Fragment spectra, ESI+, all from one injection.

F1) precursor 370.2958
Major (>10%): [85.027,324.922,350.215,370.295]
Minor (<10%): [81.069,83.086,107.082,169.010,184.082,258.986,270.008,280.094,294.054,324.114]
Tentative composition C21H40NO4+. It comes off at 7.5 min.

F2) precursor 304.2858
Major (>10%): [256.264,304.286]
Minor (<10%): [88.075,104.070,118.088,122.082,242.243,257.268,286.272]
Tentatively N,N-bis(2-hydroxyethyl)tridecan-1-amine oxide, CCCCCCCCCCCCC[N+]([O-])(CCO)CCO or a related isomer (C17H37NO3, [M+H]+). Likely class: Organonitrogen compounds. Confidence 0.52. It comes off at 7.1 min.
Peaks: m/z 88.075 C4H10NO+; m/z 122.082 C4H12NO3+ (loss of C13H26); m/z 256.264 C16H34NO+ (loss of CH4O2); m/z 286.272 C17H36NO2+ (loss of H2O); m/z 304.286 C17H38NO3+ (precursor)
Possible structures for C17H37NO3 [M+H]+ (probability): N,N-bis(2-hydroxyethyl)tridecan-1-amine oxide, CCCCCCCCCCCCC[N+]([O-])(CCO)CCO, p=0.40; none of these, p=0.60

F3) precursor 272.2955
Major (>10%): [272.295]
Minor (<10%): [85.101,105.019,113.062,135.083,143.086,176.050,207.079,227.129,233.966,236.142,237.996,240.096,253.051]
Tentative composition C17H38NO+. A better scan would help confirm this. It comes off at 7.8 min.

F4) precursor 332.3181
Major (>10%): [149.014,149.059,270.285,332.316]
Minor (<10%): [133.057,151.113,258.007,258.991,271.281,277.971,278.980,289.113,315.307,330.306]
Tentative composition C19H42NO3+. A better scan would help confirm this. It comes off at 7.1 min.

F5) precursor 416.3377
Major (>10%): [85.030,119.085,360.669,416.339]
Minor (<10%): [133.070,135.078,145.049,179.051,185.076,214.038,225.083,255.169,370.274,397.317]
Tentative composition C23H46NO5+. A better scan would help confirm this. Confidence 0.71. It comes off at 7.8 min.
Peaks: m/z 119.085 C9H11+; m/z 145.049 C6H9O4+; m/z 416.339 C23H46NO5+ (precursor)

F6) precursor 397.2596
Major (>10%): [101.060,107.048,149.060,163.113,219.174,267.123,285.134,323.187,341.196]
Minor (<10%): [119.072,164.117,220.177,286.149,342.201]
Tentatively CC(C)(C)c1cc(CCC(=O)OCC(CO)(CO)CO)cc(C(C)(C)C)c1O or a related isomer (C22H36O6, [M+H]+). Confidence 0.52. It comes off at 7.0 min.
Peaks: m/z 101.060 C5H9O2+; m/z 107.048 C7H7O+; m/z 149.060 C9H9O2+; m/z 219.174 C15H23O+ (loss of C7H14O5); m/z 267.123 C14H19O5+ (loss of C8H18O); m/z 285.134 C14H21O6+ (loss of C8H16); m/z 323.187 C18H27O5+ (loss of C4H10O); m/z 341.196 C18H29O6+ (loss of C4H8)
Possible structures for C22H36O6 [M+H]+ (probability): CC(C)(C)c1cc(CCC(=O)OCC(CO)(CO)CO)cc(C(C)(C)C)c1O, p=0.44; none of these, p=0.56

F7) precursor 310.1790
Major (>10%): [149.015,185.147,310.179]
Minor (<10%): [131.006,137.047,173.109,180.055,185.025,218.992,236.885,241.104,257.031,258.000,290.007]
Tentative composition C18H25NNaO2+. This ion alone may not settle the call. It comes off at 7.5 min.

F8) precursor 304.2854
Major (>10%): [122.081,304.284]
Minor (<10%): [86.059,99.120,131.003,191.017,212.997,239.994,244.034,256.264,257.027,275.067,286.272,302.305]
Tentative composition C17H38NO3+. Confidence 0.82. It comes off at 7.0 min.
Peaks: m/z 86.059 C4H8NO+; m/z 122.081 C4H12NO3+ (loss of C13H26); m/z 256.264 C16H34NO+ (loss of CH4O2); m/z 286.272 C17H36NO2+ (loss of H2O); m/z 304.284 C17H38NO3+ (precursor)

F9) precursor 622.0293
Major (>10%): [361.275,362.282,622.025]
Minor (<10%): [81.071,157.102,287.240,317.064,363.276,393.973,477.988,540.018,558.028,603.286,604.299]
Small ions: 157.102 C12H13+. It comes off at 7.8 min.

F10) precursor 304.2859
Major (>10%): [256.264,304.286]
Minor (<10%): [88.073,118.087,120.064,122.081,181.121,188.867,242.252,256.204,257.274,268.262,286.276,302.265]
Tentatively N,N-bis(2-hydroxyethyl)tridecan-1-amine oxide, CCCCCCCCCCCCC[N+]([O-])(CCO)CCO or a related isomer (C17H37NO3, [M+H]+). Confidence 0.52. It comes off at 7.1 min.
Peaks: m/z 118.087 C5H12NO2+ (loss of C12H26O); m/z 122.081 C4H12NO3+ (loss of C13H26); m/z 256.264 C16H34NO+ (loss of CH4O2); m/z 286.276 C17H36NO2+ (loss of H2O); m/z 304.286 C17H38NO3+ (precursor)
Possible structures for C17H37NO3 [M+H]+ (probability): N,N-bis(2-hydroxyethyl)tridecan-1-amine oxide, CCCCCCCCCCCCC[N+]([O-])(CCO)CCO, p=0.38; none of these, p=0.62

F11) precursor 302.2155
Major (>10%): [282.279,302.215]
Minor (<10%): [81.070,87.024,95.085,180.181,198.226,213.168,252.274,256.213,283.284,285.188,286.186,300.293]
Tentative composition C16H32NO2S+. It comes off at 7.8 min.

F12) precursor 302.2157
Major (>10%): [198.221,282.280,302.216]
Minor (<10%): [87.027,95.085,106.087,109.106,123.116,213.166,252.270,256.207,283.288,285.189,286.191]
Tentative composition C16H32NO2S+. It comes off at 7.8 min.

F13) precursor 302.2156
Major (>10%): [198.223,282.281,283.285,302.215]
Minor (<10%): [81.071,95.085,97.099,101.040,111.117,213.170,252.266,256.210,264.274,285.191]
Tentative composition C16H32NO2S+. It comes off at 7.8 min.

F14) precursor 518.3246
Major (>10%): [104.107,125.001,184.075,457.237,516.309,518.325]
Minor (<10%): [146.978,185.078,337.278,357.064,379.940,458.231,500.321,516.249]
Ion C26H49NO7P+, likely [M+H]+ of C26H48NO7P; structure open. Confidence 0.94. It comes off at 7.7 min.
Peaks: m/z 104.107 C5H14NO+; m/z 518.325 C26H49NO7P+ (precursor)

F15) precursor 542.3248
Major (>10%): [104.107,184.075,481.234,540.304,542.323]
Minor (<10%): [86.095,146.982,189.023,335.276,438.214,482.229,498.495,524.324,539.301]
A weak lead: LPC 20:5, C28H48NO7P, [M+H]+. Confidence 0.60. It comes off at 7.7 min.
Peaks: m/z 86.095 C5H12N+; m/z 104.107 C5H14NO+; m/z 542.323 C28H49NO7P+ (precursor)

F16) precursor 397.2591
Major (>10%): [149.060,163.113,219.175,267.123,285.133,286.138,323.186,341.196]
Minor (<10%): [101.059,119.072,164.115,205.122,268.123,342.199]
Tentatively CC(C)(C)c1cc(CCC(=O)OCC(CO)(CO)CO)cc(C(C)(C)C)c1O or a related isomer (C22H36O6, [M+H]+). Confidence 0.53. It comes off at 7.0 min.
Peaks: m/z 101.059 C5H9O2+; m/z 149.060 C9H9O2+; m/z 163.113 C11H15O+; m/z 205.122 C13H17O2+ (loss of C9H20O4); m/z 219.175 C15H23O+ (loss of C7H14O5); m/z 267.123 C14H19O5+ (loss of C8H18O); m/z 285.133 C14H21O6+ (loss of C8H16); m/z 323.186 C18H27O5+ (loss of C4H10O); m/z 341.196 C18H29O6+ (loss of C4H8)
Possible structures for C22H36O6 [M+H]+ (probability): CC(C)(C)c1cc(CCC(=O)OCC(CO)(CO)CO)cc(C(C)(C)C)c1O, p=0.45; none of these, p=0.55

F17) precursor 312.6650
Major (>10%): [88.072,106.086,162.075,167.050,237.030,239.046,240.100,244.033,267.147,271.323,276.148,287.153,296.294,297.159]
Small ions: 106.086 C4H12NO2+. It comes off at 7.7 min.

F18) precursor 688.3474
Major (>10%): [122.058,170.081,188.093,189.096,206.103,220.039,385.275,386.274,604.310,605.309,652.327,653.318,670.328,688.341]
Tentative composition C33H55NO12P+. Confidence 0.60. It comes off at 7.8 min.
Peaks: m/z 170.081 C8H12NO3+; m/z 188.093 C8H14NO4+; m/z 206.103 C8H16NO5+; m/z 385.275 C25H37O3+; m/z 605.309 C29H50O11P+ (loss of C4H5NO); m/z 652.327 C33H51NO10P+ (loss of 2 H2O); m/z 688.341 C33H55NO12P+ (precursor)
Possible structures for C33H54NO12P [M+H]+ (probability): CCC=CCC=CCC=CCC=CCC=CCC=CCCC(=O)OC(CO)COP(=O)(O)OCCNCC1(O)OCC(O)C(O)C1O, p=0.17; CCC=CCC=CCC=CCC=CCC=CCC=CCCC(=O)OCC(O)COP(=O)(O)OCCNCC1(O)OCC(O)C(O)C1O, p=0.17; none of these, p=0.66

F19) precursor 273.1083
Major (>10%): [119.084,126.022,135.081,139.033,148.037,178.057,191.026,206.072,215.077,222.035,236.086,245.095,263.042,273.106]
Small ions: 135.081 C9H11O+. It comes off at 7.3 min.

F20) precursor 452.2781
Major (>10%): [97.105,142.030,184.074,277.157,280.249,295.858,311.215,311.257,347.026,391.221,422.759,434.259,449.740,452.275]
Tentative composition C21H43NO7P+. Confidence 0.75. It comes off at 7.7 min.
Peaks: m/z 184.074 C5H15NO4P+; m/z 277.157 C13H26O4P+ (loss of C8H17NO3); m/z 311.257 C19H35O3+ (loss of C2H8NO4P); m/z 391.221 C19H36O6P+ (loss of C2H7NO); m/z 452.275 C21H43NO7P+ (precursor)

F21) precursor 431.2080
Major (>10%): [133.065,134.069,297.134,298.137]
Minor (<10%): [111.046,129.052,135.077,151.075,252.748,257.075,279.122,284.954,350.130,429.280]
Tentative composition C24H31O7+. Confidence 0.67. It comes off at 6.9 min.
Peaks: m/z 133.065 C9H9O+; m/z 151.075 C9H11O2+; m/z 297.134 C15H21O6+ (loss of C9H10O)

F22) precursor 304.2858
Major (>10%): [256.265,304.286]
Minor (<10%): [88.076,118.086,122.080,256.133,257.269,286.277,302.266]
Tentatively N,N-bis(2-hydroxyethyl)tridecan-1-amine oxide, CCCCCCCCCCCCC[N+]([O-])(CCO)CCO or a related isomer (C17H37NO3, [M+H]+). Likely class: Organonitrogen compounds. Confidence 0.52. It comes off at 7.1 min.
Peaks: m/z 118.086 C5H12NO2+ (loss of C12H26O); m/z 122.080 C4H12NO3+ (loss of C13H26); m/z 256.265 C16H34NO+ (loss of CH4O2); m/z 304.286 C17H38NO3+ (precursor)
Possible structures for C17H37NO3 [M+H]+ (probability): N,N-bis(2-hydroxyethyl)tridecan-1-amine oxide, CCCCCCCCCCCCC[N+]([O-])(CCO)CCO, p=0.40; none of these, p=0.60

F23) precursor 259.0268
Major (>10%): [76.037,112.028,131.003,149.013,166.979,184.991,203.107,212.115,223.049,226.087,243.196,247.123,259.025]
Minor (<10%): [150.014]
Reads as metal adduct ion. Confidence 0.63. It comes off at 7.1 min.

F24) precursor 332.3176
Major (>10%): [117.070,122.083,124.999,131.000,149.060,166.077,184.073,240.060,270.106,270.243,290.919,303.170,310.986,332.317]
Tentative composition C19H42NO3+. A better scan would help confirm this. It comes off at 7.8 min.

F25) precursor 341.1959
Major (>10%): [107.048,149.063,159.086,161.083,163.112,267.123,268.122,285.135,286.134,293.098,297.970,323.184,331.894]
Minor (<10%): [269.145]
Precursor loses H2O to 323.184, C4H8 to 285.135. Ranked ion formulas (unconfirmed): C18H29O6+ 0.87. The first would be C18H28O6 as [M+H]+. If C18H29O6+: assigned ions: 323.184 C18H27O5+, 285.135 C14H21O6+, 267.123 C14H19O5+, 163.112 C11H15O+, 107.048 C7H7O+. It comes off at 7.0 min.

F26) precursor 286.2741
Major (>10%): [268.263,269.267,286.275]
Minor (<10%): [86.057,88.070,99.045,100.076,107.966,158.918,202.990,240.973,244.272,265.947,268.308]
Ion C17H36NO2+, likely [M+H]+ of C17H35NO2; structure open. A better scan would help confirm this. Confidence 0.81. It comes off at 7.2 min.
Peaks: m/z 100.076 C5H10NO+ (loss of C12H26O); m/z 268.263 C17H34NO+ (loss of H2O); m/z 286.275 C17H36NO2+ (precursor)

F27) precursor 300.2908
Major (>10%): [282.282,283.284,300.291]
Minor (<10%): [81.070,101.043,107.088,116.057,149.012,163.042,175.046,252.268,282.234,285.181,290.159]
Ion formula C18H38NO2+; adduct and structure open. It comes off at 7.7 min.

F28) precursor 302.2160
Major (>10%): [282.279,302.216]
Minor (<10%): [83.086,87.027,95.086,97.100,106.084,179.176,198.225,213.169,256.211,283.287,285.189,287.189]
Tentative composition C16H32NO2S+. A better scan would help confirm this. It comes off at 7.8 min.

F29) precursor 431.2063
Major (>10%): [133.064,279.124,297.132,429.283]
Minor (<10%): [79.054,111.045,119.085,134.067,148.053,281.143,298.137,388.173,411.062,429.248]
Tentative composition C24H31O7+. Confidence 0.67. It comes off at 7.0 min.
Peaks: m/z 119.085 C9H11+; m/z 133.064 C9H9O+; m/z 279.124 C15H19O5+ (loss of C9H12O2); m/z 297.132 C15H21O6+ (loss of C9H10O)

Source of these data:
Organism: Mus musculus
Mass spectrometer: Bruker impact HD (Q-TOF)
Preparation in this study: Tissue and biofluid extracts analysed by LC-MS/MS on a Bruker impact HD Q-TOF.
Sample: treatment: saline (vehicle control); material: fetal liver; time: embryonic day 17.5
Title: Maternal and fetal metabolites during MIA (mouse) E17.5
